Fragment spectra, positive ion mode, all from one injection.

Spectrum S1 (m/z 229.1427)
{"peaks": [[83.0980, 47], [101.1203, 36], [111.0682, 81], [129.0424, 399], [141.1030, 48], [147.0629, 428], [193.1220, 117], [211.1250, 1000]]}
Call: Tentative composition C12H21O4+. A better scan would help confirm this. Some main peaks are unassigned, so the spectrum may be mixed. It comes off at 7.1 min.

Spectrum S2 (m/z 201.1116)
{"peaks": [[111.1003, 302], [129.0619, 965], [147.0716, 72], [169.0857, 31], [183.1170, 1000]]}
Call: Tentative composition C10H17O4+. A better scan would help confirm this. Some main peaks are unassigned, so the spectrum may be mixed. It comes off at 6.6 min.

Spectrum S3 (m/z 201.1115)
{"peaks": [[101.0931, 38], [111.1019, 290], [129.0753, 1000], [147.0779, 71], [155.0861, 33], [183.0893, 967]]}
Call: Tentative composition C10H17O4+. A better scan would help confirm this. Some main peaks are unassigned, so the spectrum may be mixed. It comes off at 7.1 min.

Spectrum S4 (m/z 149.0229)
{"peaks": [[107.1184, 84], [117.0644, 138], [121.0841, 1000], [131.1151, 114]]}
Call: Tentative composition C8H5O3+. A better scan would help confirm this. Some main peaks are unassigned, so the spectrum may be mixed. It comes off at 7.6 min.

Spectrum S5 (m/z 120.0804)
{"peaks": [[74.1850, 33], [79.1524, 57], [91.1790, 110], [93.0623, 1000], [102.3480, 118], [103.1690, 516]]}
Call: Tentative composition C8H10N+. A better scan would help confirm this. Some main peaks are unassigned, so the spectrum may be mixed. It comes off at 8.1 min.

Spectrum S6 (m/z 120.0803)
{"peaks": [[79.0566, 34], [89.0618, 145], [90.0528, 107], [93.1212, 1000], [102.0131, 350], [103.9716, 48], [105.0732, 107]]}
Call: Tentative composition C8H10N+. A better scan would help confirm this. Some main peaks are unassigned, so the spectrum may be mixed. It comes off at 7.9 min.

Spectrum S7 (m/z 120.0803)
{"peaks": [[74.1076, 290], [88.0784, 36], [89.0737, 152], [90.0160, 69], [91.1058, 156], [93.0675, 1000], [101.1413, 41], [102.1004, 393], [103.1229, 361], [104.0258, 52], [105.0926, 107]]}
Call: Tentative composition C8H10N+. A better scan would help confirm this. Some main peaks are unassigned, so the spectrum may be mixed. It comes off at 8.4 min.

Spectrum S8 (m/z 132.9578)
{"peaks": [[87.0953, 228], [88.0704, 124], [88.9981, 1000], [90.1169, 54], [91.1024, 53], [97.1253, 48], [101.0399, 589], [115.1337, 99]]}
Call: Reads as inorganic or metal-containing ion. A better scan would help confirm this. (p = 0.69). It comes off at 8.4 min.

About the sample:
Organism or sample type: Homo sapiens
Instrument: LTQ Orbitrap Velos (Thermo Scientific)
Preparation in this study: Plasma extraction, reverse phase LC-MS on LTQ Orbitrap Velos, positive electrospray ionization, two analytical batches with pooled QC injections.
Material: maternal plasma
Dataset: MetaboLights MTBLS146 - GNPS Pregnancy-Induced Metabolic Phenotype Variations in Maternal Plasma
Tags: Homo sapiens
